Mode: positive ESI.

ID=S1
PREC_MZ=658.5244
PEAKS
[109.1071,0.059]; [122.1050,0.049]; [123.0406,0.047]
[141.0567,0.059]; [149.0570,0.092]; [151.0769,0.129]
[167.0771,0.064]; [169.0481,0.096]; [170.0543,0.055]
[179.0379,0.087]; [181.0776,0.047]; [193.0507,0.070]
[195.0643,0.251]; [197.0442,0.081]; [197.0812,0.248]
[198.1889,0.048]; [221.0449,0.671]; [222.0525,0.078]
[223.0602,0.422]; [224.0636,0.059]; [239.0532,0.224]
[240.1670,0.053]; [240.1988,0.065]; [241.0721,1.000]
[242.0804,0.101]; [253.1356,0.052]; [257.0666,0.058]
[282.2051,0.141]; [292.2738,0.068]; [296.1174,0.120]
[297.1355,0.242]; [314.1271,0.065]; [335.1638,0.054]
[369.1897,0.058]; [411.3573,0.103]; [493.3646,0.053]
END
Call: Ion formula probably C37H72NO8+. It comes off at 550 s.

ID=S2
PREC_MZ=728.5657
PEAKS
[107.0842,0.094]; [109.0999,0.082]; [149.1304,0.126]
[223.1477,0.060] "C17H19+"; [228.0836,0.145]; [242.0998,0.061]
[259.2449,0.084]; [262.2514,0.072]; [272.2608,0.199]
[273.2623,0.059]; [276.2697,1.000] "C19H34N+"; [277.2708,0.194]
[280.2641,0.061] "C18H34NO+"; [288.1081,0.104] "C12H18NO7+"; [289.1128,0.057]
[294.1068,0.061]; [294.2809,0.124]; [313.2003,0.077] "C17H29O5+"
[333.0804,0.056]; [338.2956,0.055]; [340.2080,0.112]
[341.2106,0.068] "C22H29O3+"; [347.0950,0.073]; [368.3124,0.217]
[370.0889,0.058]; [400.2243,0.149] "C24H32O5+•"; [419.1401,0.059]
[452.3379,0.245] "C26H46NO5+"; [453.3383,0.062]; [470.3376,0.102]
[512.3544,0.093]; [530.4997,0.107]; [531.4922,0.079] "C39H63+"
[532.5097,0.061] "C35H66NO2+"; [548.4965,0.081]; [624.4893,0.070]
END
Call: Likely the lipid HexCer 35:2;O3 (C41H77NO9, [M+H]+). Estimated probability 0.75. It comes off at 530 s.

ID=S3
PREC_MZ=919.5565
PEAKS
[460.2241,0.115] "C27H30N3O4+"; [461.2360,0.102]; [469.3718,0.094]
[492.2492,0.078] "C28H34N3O5+"; [519.2381,0.097]; [520.2538,0.381] "C25H36N4O8+•"
[531.2420,0.111] "C35H33NO4+•"; [532.2440,0.099] "C30H34N3O6+"; [533.2553,0.342]
[534.2506,0.156] "C31H36NO7+"; [548.2800,0.149] "C36H38NO4+"; [549.2409,0.083] "C34H33N2O5+"
[549.2828,0.080] "C33H41O7+"; [591.2570,0.896] "C32H37N3O8+•"; [592.2647,0.711] "C32H38N3O8+"
[593.2768,0.980] "C35H37N4O5+"; [594.2787,0.362]; [607.2609,0.189]
[608.2629,0.228] "C37H38NO7+"; [609.2657,0.595]; [610.2732,0.295]
[625.2658,0.165] "C35H37N4O7+"; [786.4728,0.181]; [787.4772,0.123] "C49H63N4O5+"
[817.5937,0.087]; [841.4896,0.104] "C52H65N4O6+ (C3H10O2 lost)"; [883.5458,0.129]
[884.5391,0.095]; [885.5186,0.134] "C54H69N4O7+ (CH6O lost)"; [899.5359,0.257]
[900.5413,0.096]; [901.5400,0.541]; [902.5442,0.366]
[903.5522,0.130]; [917.5521,0.226]; [919.5596,1.000] "precursor"
END
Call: C55H75N4O8+; most likely C55H74N4O8 as [M+H]+. No structure assigned. Estimated probability 0.75. It comes off at 545 s.

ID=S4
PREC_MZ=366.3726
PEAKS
[95.0847,0.381] "C7H11+"; [97.0655,0.473] "C6H9O+"; [97.1009,0.641] "C7H13+"
[100.0765,0.565] "C5H10NO+"; [107.0858,0.563] "C8H11+"; [109.1017,0.637] "C8H13+"
[111.0805,0.493] "C7H11O+"; [111.1164,0.420] "C8H15+"; [114.0915,0.794] "C6H12NO+"
[115.0977,0.203]; [121.1019,0.650] "C9H13+"; [123.1168,0.191] "C9H15+"
[125.0955,0.527] "C8H13O+"; [125.1316,0.142] "C9H17+"; [128.1049,0.480]
[135.1178,0.942]; [139.1135,0.348]; [142.1232,0.315] "C8H16NO+"
[149.1321,0.766] "C11H17+"; [150.1324,0.170]; [151.1525,0.156]
[156.1403,0.260]; [163.1490,0.287] "C12H19+"; [177.1629,0.269] "C13H21+"
[178.1702,0.138]; [181.1623,0.292]; [184.1721,0.177]
[198.1824,0.229]; [219.2180,0.153]; [226.2136,0.225]
[240.2349,0.139]; [275.2735,0.142]; [282.2823,0.140]
[331.3358,0.369] "C24H43+ (H2O + NH3 lost)"; [349.3470,0.264] "C24H45O+ (NH3 lost)"; [366.3723,1.000] "precursor"
END
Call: Ion formula C24H48NO+; adduct and structure open. Class: Fatty Acyls. Estimated probability 1.00. It comes off at 535 s.

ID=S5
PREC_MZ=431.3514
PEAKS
[137.0594,0.141] "C8H9O2+"; [139.0763,0.038]; [147.0794,0.034]
[151.0758,0.399] "C9H11O2+"; [152.0799,0.045]; [159.0803,0.038]
[161.0599,0.055] "C10H9O2+"; [165.0547,0.209] "C9H9O3+"; [165.0909,0.182] "C10H13O2+"
[167.0707,1.000] "C9H11O3+"; [168.0734,0.106]; [175.0753,0.100] "C11H11O2+"
[175.1117,0.040] "C12H15O+"; [177.0911,0.090] "C11H13O2+"; [179.0704,0.128] "C10H11O3+"
[179.1067,0.098] "C11H15O2+"; [181.0851,0.061] "C10H13O3+"; [189.0911,0.141] "C12H13O2+"
[189.1286,0.036]; [191.1069,0.044] "C12H15O2+"; [192.0779,0.032]
[193.0855,0.229] "C11H13O3+"; [203.1068,0.121] "C13H15O2+"; [205.1221,0.040]
[207.1014,0.199] "C12H15O3+"; [217.1216,0.071] "C14H17O2+"; [221.1174,0.090] "C13H17O3+"
[231.1369,0.032]; [235.1316,0.037]; [431.3501,0.078] "precursor"
END
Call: C28H47O3+; most likely C28H46O3 as [M+H]+. No structure assigned. Estimated probability 0.72. It comes off at 552 s.
Chance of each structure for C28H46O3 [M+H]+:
  CC1=C(C)C2=C(CCC(C)(CCCC(C)CCCC(C)CCCC(C)C)O2)C(=O)C1=O (0.11)
  CC(=CCC1=C(O)C(C)=C(C)C(=O)C1=O)CCCC(C)CCCC(C)CCCC(C)C (0.06)
  Cc1c(O)cc2c(c1C)OC(C)(CCCC(C)CCCC(C)CCCC(C)C)CC2=O (0.05)
  Cc1c(O)cc2c(c1C=O)OC(C)(CCCC(C)CCCC(C)CCCC(C)C)CC2 (0.03)
  none of these (0.75)

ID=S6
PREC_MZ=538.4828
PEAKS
[95.0883,0.032]; [109.1018,0.507] "C8H13+"; [111.1186,0.047]
[118.0743,0.036]; [121.1022,0.049] "C9H13+"; [127.1106,0.226]
[129.1150,0.031]; [141.0576,0.052]; [151.0362,0.070]
[155.1054,0.175]; [173.1147,0.200]; [179.1049,0.106]
[180.0629,0.034]; [197.1179,1.000] "C11H17O3+"; [198.1237,0.069]
[203.1048,0.037]; [207.1002,0.031]; [207.1412,0.035]
[215.0628,0.037]; [216.1377,0.035]; [217.1967,0.035]
[231.1422,0.033]; [275.0614,0.057]; [282.2763,0.264]
[283.2566,0.048]; [284.2992,0.034]; [309.8145,0.038]
[312.1259,0.037]; [318.7876,0.037]; [383.3204,0.031]
[385.2491,0.032]; [419.3593,0.041]; [495.4028,0.039]
[503.4825,0.050]; [504.4742,0.038]; [519.4758,0.032]
END
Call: Ion formula probably C33H64NO4+. Estimated probability 0.57. It comes off at 541 s.

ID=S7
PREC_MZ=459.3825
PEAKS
[133.1012,0.043] "C10H13+"; [137.0603,0.053] "C8H9O2+"; [149.0931,0.132]
[151.0777,0.119]; [153.0503,0.041]; [159.0812,0.053] "C11H11O+"
[161.0943,0.046]; [165.0519,0.040]; [165.0895,0.308]
[167.0732,0.111]; [171.1170,0.044] "C13H15+"; [175.0749,0.225] "C11H11O2+"
[175.1115,0.058] "C12H15O+"; [177.0918,0.231] "C11H13O2+"; [178.0901,0.050]
[185.0976,0.041]; [185.1388,0.038]; [187.1121,0.089] "C13H15O+"
[188.0855,0.080]; [189.0905,0.269] "C12H13O2+"; [189.1284,0.144] "C13H17O+"
[190.0993,0.045]; [190.1330,0.037]; [191.1086,0.200]
[192.1119,0.087]; [202.1003,0.069]; [203.1059,1.000] "C13H15O2+"
[204.1113,0.140]; [206.1277,0.037]; [215.1044,0.055]
[217.1209,0.117]; [218.1239,0.043]; [231.1364,0.159]
[235.1336,0.062] "C14H19O3+"; [399.3249,0.064] "C27H43O2+ (C3H8O lost)"; [459.3775,0.045]
END
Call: Ion formula probably C30H51O3+. Estimated probability 0.61. It comes off at 535 s.

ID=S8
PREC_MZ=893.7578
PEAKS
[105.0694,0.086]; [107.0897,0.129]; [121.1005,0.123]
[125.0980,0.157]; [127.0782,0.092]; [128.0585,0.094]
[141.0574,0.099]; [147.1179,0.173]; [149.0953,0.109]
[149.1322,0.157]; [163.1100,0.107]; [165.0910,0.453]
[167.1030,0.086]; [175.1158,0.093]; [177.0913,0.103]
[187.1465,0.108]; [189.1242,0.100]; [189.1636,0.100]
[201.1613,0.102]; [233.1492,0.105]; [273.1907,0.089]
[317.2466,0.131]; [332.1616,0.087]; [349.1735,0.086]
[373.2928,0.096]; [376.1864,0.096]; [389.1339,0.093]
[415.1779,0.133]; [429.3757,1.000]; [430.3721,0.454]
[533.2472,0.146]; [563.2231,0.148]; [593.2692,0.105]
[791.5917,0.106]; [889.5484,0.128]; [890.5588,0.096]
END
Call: Ion formula probably C58H101O6+. It comes off at 547 s.

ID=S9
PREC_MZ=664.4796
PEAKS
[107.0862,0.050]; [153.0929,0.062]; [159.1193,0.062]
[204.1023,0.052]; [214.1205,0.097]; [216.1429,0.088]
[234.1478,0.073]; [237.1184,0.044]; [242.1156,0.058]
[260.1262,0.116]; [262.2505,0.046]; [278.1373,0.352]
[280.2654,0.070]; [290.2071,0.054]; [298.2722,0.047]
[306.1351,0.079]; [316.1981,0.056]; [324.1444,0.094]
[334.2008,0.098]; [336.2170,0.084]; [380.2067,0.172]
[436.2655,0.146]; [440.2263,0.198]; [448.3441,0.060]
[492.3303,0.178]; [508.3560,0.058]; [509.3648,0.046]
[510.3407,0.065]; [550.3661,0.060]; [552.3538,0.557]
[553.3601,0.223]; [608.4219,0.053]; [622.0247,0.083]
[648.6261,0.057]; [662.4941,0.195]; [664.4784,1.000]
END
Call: By mass alone: 107.0862 C8H11+. Ranked ion formulas (unconfirmed): C38H66NO8+ (score 0.20, explains 74%). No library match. It comes off at 545 s.

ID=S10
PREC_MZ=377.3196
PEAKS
[97.1042,0.060]; [109.1017,0.081] "C8H13+"; [121.1031,0.087]
[129.0693,0.091] "C10H9+"; [131.0872,0.085]; [133.0977,0.060]
[135.1188,0.118]; [142.0788,0.210]; [144.0918,0.145]
[145.1006,0.063] "C11H13+"; [155.0847,0.091] "C12H11+"; [157.1017,1.000] "C12H13+"
[158.1112,0.083]; [159.1183,0.207]; [169.0996,0.069]
[171.1171,0.123] "C13H15+"; [174.1432,0.101]; [181.1011,0.088] "C14H13+"
[187.1462,0.098]; [195.1184,0.305]; [197.1316,0.155] "C15H17+"
[199.1505,0.110]; [209.1291,0.106]; [211.1436,0.126]
[225.1634,0.080] "C17H21+"; [236.1589,0.083]; [237.1698,0.110]
[249.1638,0.121] "C19H21+"; [250.1661,0.082]; [251.1790,0.405] "C19H23+"
[252.1801,0.148]; [253.1940,0.108] "C19H25+"; [265.1898,0.077]
[333.1211,0.066]; [375.3075,0.094]; [377.3215,0.211] "precursor"
END
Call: Ion formula probably C28H41+. Estimated probability 0.67. It comes off at 534 s.

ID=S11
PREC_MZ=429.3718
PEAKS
[135.0816,0.036]; [137.0964,0.055] "C9H13O+"; [149.0960,0.179] "C10H13O+"
[151.0763,0.034]; [159.1163,0.050] "C12H15+"; [163.1117,0.175] "C11H15O+"
[165.0914,1.000] "C10H13O2+"; [166.0945,0.091]; [167.0697,0.048]
[173.1324,0.037]; [175.1124,0.071] "C12H15O+"; [177.0918,0.277] "C11H13O2+"
[177.1279,0.046] "C12H17O+"; [179.1067,0.037]; [187.1105,0.062]
[189.1270,0.036]; [191.1066,0.255] "C12H15O2+"; [201.1266,0.055] "C14H17O+"
[203.1417,0.031]; [205.1222,0.244] "C13H17O2+"; [206.1260,0.046]
[215.1429,0.033]; [219.1380,0.128] "C14H19O2+"; [233.1533,0.047] "C15H21O2+"
[247.1716,0.034]; [275.2025,0.032]; [429.3732,0.110] "precursor"
END
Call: C29H49O2+; most likely C29H48O2 as [M+H]+. No structure assigned. Estimated probability 0.72. It comes off at 547 s.
Chance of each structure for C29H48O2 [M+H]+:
  C=C(C)CCCC(C)CCCC(C)CCCC1(C)CCc2c(C)c(O)c(C)c(C)c2O1 (0.30)
  C=C(C)C(CCC(C)CCCC(C)C)CCC1(C)CCc2c(C)c(O)c(C)c(C)c2O1 (0.03)
  none of these (0.67)

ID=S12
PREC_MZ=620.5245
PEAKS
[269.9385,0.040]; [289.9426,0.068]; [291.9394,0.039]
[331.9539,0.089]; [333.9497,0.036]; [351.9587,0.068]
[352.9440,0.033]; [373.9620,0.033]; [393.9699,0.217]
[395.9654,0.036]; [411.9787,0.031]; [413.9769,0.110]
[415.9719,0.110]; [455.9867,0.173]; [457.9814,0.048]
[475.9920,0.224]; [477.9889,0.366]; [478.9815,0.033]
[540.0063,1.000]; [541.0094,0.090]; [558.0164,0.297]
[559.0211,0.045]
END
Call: Ion formula probably C38H70NO5+. Much of the strong signal is not assigned to this ion. It comes off at 538 s.

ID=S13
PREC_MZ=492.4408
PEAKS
[110.1058,0.059]; [135.1197,0.083]; [139.0421,0.077]
[139.0767,0.057]; [149.0968,0.138] "C10H13O+"; [159.1208,0.077]
[161.0961,0.065] "C11H13O+"; [163.0628,0.075]; [163.1149,0.212]
[165.0904,1.000] "C10H13O2+"; [166.0885,0.177]; [177.0906,0.296] "C11H13O2+"
[179.1059,0.208] "C11H15O2+"; [181.1254,0.056]; [187.1055,0.068]
[191.1037,0.282]; [194.0623,0.070]; [195.1033,0.056]
[199.1003,0.068]; [204.1386,0.073] "C13H18NO+"; [205.1223,0.363] "C13H17O2+"
[206.1319,0.071]; [206.1986,0.122]; [215.1812,0.062]
[219.1369,0.129] "C14H19O2+"; [220.1375,0.058]; [227.1747,0.063]
[232.1889,0.062]; [233.1505,0.141]; [247.1775,0.063]
[275.1981,0.065]; [289.2235,0.056]; [319.3042,0.057]
[387.3310,0.069]; [429.3759,0.362]; [430.3694,0.138] "C28H48NO2+ (C3H10O lost)"
END
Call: Ion formula probably C31H58NO3+. Estimated probability 0.78. It comes off at 546 s.
Chance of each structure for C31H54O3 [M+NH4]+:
  CCOCc1c(O)c(C)c(C)c2c1CCC(C)(CCCC(C)CCCC(C)CCCC(C)C)O2 (0.14)
  COCOc1c(C)c(C)c2c(c1C)CCC(C)(CCCC(C)CCCC(C)CCCC(C)C)O2 (0.06)
  none of these (0.80)

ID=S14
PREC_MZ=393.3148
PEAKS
[134.0990,0.031]; [157.1022,0.036]; [171.1160,0.032]
[173.0951,0.035]; [183.1147,0.037]; [197.1328,0.042] "C15H17+"
[199.1123,0.035]; [211.1483,0.058] "C16H19+"; [213.1256,0.034]
[214.1337,0.052]; [215.1431,0.038]; [224.1522,0.032]
[227.1443,0.041]; [241.1595,0.057] "C17H21O+"; [253.1578,0.149] "C18H21O+"
[254.1640,0.037]; [267.1760,0.054]; [268.1827,1.000] "C19H24O+•"
[269.1861,0.182]; [393.3136,0.244] "precursor"
END
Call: Ion formula probably C28H41O+. A better scan would help confirm this. Estimated probability 0.84. It comes off at 539 s.
Chance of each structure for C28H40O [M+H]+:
  Ergosta-4,6,8(14),22-tetraen-3-one, CC(C)C(C)C=CC(C)C1CCC2=C3C=CC4=CC(=O)CCC4(C)C3CCC21C (0.34)
  C=C1C(=CC=C2CCCC3(C)C2CCC3C(C)C=CC=CC=O)CC(C)CC1C (0.05)
  none of these (0.61)

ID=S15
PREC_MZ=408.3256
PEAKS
[109.0648,0.018] "C7H9O+"; [121.1018,0.016] "C9H13+"; [123.1159,0.018] "C9H15+"
[143.0858,0.030] "C11H11+"; [144.0812,0.046] "C10H10N+"; [146.0961,0.035] "C10H12N+"
[154.0660,0.014]; [155.0699,0.029]; [158.0979,0.024]
[159.1166,0.017] "C12H15+"; [160.1124,0.073] "C11H14N+"; [161.1337,0.016]
[170.0961,0.111] "C12H12N+"; [171.1037,0.015]; [172.1115,0.031] "C12H14N+"
[188.1068,0.365] "C12H14NO+"; [189.1095,0.051]; [190.1212,0.020]
[195.1171,0.018] "C15H15+"; [200.1408,0.017]; [212.1442,0.014]
[227.1462,0.017]; [240.1687,0.015]; [242.1509,0.015]
[268.1707,0.018] "C18H22NO+"; [282.1827,0.016]; [283.1927,0.028]
[284.1990,0.013]; [326.2833,0.033] "C23H36N+ (C5H6O lost)"; [364.2998,0.058] "C26H38N+ (C2H4O lost)"
[365.3050,0.023]; [380.2946,0.029] "C26H38NO+ (C2H4 lost)"; [381.2964,0.016]
[390.3168,0.036] "C28H40N+ (H2O lost)"; [391.3180,0.019]; [408.3258,1.000] "precursor"
END
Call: Ion formula probably C28H42NO+. A better scan would help confirm this. Estimated probability 0.69. It comes off at 543 s.

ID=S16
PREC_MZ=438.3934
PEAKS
[109.0291,0.172] "C6H5O2+"; [109.1030,0.047]; [115.0391,0.110] "C5H7O3+"
[127.0392,1.000] "C6H7O3+"; [128.0416,0.059]; [141.0560,0.183]
[145.0479,0.031]; [145.0980,0.033]; [155.0707,0.065] "C8H11O3+"
[169.0868,0.152] "C9H13O3+"; [183.1018,0.204] "C10H15O3+"; [197.1164,0.248] "C11H17O3+"
[211.1320,0.203] "C12H19O3+"; [225.1492,0.170] "C13H21O3+"; [239.1636,0.229] "C14H23O3+"
[240.1672,0.031]; [253.1803,0.211] "C15H25O3+"; [254.1788,0.034]
[267.1948,0.175] "C16H27O3+"; [281.2121,0.147] "C17H29O3+"; [282.2134,0.032]
[295.2258,0.108] "C18H31O3+"; [309.2405,0.058]; [323.2576,0.086] "C20H35O3+"
[337.2749,0.091] "C21H37O3+"; [393.3367,0.322] "C25H45O3+ (C2H7N lost)"; [394.3400,0.098]
END
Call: Ion formula probably C27H52NO3+. A better scan would help confirm this. Estimated probability 0.79. It comes off at 527 s.

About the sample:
Species: Atta texana
Acquired on: maXis
Study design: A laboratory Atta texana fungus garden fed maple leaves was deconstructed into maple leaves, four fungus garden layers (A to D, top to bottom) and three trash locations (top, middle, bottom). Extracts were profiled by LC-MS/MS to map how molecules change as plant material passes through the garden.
Setting: fungus garden layer A
Extract: dichloromethane-methanol (2:1)
Material: fungus garden
Method: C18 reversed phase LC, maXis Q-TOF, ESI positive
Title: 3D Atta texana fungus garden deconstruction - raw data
Tags: Atta texana, Fungus-growing Atta texana
